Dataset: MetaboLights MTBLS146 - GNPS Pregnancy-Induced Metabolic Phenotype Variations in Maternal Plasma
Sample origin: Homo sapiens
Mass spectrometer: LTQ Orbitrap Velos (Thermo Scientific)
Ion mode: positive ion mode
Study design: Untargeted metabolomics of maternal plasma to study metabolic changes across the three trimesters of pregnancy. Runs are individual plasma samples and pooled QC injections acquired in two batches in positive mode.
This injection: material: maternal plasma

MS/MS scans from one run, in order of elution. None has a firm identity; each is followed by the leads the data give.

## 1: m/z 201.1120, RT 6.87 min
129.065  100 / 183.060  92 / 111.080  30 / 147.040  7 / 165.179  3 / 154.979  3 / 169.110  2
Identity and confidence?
Ion formula probably C10H17O4+. This scan alone may not settle the call. Some main peaks are unassigned, so the spectrum may be mixed.

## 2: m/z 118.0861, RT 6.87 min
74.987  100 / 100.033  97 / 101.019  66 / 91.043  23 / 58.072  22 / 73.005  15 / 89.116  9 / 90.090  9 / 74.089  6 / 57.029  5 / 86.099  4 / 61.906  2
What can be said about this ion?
Ion formula probably C5H12NO2+. Some main peaks are unassigned, so the spectrum may be mixed.

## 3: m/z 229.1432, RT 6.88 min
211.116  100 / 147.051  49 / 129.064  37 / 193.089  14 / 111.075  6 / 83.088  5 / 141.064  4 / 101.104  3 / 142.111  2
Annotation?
Ion formula probably C12H21O4+. This scan alone may not settle the call. Some main peaks are unassigned, so the spectrum may be mixed.

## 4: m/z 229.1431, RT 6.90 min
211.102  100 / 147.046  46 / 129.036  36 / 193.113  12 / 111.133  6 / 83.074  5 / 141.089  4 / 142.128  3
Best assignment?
Ion formula probably C12H21O4+. This scan alone may not settle the call. Some main peaks are unassigned, so the spectrum may be mixed.

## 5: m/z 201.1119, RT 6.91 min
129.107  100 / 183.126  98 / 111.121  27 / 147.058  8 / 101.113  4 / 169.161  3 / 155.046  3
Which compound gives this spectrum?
Ion formula probably C10H17O4+. This scan alone may not settle the call. Some main peaks are unassigned, so the spectrum may be mixed.

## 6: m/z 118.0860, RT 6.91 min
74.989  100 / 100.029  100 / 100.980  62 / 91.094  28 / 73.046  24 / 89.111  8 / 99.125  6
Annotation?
Ion formula probably C5H12NO2+. This scan alone may not settle the call. Some main peaks are unassigned, so the spectrum may be mixed.

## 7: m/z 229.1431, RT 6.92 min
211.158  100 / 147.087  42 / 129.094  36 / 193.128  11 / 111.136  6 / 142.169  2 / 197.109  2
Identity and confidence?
Ion formula probably C12H21O4+. This scan alone may not settle the call. Some main peaks are unassigned, so the spectrum may be mixed.

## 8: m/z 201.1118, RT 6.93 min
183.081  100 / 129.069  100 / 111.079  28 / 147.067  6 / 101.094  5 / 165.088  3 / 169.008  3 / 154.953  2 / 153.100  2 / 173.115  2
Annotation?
Ion formula probably C10H17O4+. This scan alone may not settle the call.
Assigned peaks: 129.069: C10H9+ (H8O4 lost); 111.079: C7H11O+ (C3H6O3 lost)
